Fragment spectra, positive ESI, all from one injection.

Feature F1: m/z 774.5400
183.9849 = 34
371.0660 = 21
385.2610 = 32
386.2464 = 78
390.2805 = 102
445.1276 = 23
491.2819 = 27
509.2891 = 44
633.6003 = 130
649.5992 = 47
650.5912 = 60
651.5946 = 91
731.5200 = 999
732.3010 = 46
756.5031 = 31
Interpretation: A weak lead: PE 40:6, C45H78NO8P, [M+H-H2O]+. tR 3309 s.
Assigned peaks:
386.2464 C27H32NO+
731.5200 C43H74NO6P+•

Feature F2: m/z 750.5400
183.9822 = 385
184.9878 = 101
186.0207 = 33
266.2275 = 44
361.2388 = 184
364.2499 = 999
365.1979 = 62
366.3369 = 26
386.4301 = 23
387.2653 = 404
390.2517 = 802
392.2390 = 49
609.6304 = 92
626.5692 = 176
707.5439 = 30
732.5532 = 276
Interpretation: Probably PE 38:4, C43H78NO8P, as [M+H-H2O]+. This scan alone may not settle the call. tR 3325 s.
Assigned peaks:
361.2388 C25H31NO+•

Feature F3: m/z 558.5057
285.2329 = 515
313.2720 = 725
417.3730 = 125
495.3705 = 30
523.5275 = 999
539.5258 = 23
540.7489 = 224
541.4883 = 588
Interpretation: Tentative composition C33H68NO5+. Much of the strong signal is not assigned to this ion. tR 3334 s.

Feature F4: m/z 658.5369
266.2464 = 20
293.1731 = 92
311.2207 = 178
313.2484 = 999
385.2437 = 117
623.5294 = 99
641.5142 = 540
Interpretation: The ion is C41H72NO5+. This scan alone may not settle the call. Much of the strong signal is not assigned to this ion. tR 3328 s.

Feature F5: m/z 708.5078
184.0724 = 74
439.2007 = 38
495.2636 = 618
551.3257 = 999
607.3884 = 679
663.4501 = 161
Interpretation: Mass differences fit C2H7N to 663.4501. Tentative formulas, best first: C44H71NO4P+ (96% of fragment height). tR 3353 s.

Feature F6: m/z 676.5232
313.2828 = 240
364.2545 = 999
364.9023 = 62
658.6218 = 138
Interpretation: Tentative composition C37H75NO7P+. This scan alone may not settle the call. tR 3326 s.

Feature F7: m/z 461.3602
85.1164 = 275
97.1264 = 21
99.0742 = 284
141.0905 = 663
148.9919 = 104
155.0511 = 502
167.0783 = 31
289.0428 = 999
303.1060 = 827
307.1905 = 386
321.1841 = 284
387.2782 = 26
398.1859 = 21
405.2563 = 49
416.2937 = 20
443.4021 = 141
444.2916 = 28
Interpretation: Tentative composition C29H49O4+. This scan alone may not settle the call. Much of the strong signal is not assigned to this ion. tR 3350 s.

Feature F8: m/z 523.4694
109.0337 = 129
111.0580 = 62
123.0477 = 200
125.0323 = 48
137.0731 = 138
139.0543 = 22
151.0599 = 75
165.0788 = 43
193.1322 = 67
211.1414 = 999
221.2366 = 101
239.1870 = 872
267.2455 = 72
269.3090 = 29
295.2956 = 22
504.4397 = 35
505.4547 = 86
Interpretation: The ion is C33H63O4+. This scan alone may not settle the call. tR 3336 s.

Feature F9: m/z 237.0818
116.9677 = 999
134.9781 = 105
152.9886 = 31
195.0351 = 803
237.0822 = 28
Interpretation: Probably not a sample metabolite as such: calcium adduct ion, CaC8H21O3S+. tR 3349 s.

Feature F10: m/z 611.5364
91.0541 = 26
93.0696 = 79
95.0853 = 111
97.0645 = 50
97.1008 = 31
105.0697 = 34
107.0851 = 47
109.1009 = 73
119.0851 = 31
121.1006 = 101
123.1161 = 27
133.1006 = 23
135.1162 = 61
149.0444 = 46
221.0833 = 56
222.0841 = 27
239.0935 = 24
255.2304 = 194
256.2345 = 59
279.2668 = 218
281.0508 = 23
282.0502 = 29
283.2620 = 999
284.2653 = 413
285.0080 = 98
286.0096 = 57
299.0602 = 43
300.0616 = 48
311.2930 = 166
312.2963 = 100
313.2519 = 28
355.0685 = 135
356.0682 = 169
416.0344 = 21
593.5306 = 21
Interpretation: By mass alone: 135.1162 C10H15+, 121.1006 C9H13+, 109.1009 C8H13+, 95.0853 C7H11+, 93.0696 C7H9+. tR 3321 s.

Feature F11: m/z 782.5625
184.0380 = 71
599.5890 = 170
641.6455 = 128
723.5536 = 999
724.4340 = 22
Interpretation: Lipid PC 34:1 (C42H82NO8P, [M+Na]+); chains and positions are not fixed. This scan alone may not settle the call. tR 3316 s.
Assigned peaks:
184.0380 C11H6NO2+

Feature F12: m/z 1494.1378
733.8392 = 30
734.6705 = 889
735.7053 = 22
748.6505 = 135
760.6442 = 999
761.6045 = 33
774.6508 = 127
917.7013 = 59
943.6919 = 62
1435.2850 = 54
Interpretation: Tentative composition C80H164N2NaO16P2+. This ion alone may not settle the call. Much of the strong signal is not assigned to this ion. tR 3306 s.

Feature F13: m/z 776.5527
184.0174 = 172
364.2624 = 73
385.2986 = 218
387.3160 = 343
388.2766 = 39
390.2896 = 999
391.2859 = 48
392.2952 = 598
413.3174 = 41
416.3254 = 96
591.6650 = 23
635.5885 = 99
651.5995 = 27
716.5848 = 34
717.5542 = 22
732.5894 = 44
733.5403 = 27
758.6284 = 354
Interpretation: A weak lead: PE 40:5, C45H80NO8P, [M+H-H2O]+. This scan alone may not settle the call. tR 3294 s.
Assigned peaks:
364.2624 C25H34NO+
416.3254 C23H47NO3P+

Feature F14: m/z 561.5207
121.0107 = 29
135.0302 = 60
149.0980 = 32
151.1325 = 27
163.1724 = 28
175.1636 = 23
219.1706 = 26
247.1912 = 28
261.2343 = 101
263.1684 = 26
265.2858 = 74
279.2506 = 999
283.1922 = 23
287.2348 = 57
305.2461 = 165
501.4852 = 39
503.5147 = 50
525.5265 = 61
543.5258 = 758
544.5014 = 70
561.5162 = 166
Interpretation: Tentative composition C37H69O3+. This scan alone may not settle the call. Much of the strong signal is not assigned to this ion. tR 3345 s.

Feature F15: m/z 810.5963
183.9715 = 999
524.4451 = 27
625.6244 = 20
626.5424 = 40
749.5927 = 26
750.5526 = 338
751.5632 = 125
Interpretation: Tentative composition C46H85NO8P+. Much of the strong signal is not assigned to this ion. tR 3348 s.

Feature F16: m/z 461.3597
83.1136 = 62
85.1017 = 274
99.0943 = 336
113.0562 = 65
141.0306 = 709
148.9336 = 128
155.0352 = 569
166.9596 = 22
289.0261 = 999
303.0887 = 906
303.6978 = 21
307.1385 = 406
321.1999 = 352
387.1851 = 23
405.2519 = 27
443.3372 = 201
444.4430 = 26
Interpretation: Tentative composition C29H49O4+. This scan alone may not settle the call. Much of the strong signal is not assigned to this ion. tR 3289 s.

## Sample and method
Organism or sample type: Mus musculus
Acquired on: LTQ Orbitrap Velos
Study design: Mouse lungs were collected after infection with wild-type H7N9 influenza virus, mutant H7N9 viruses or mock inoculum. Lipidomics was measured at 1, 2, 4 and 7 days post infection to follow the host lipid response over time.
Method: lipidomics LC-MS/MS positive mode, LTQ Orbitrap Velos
Material: lung
Time: 7 days
Data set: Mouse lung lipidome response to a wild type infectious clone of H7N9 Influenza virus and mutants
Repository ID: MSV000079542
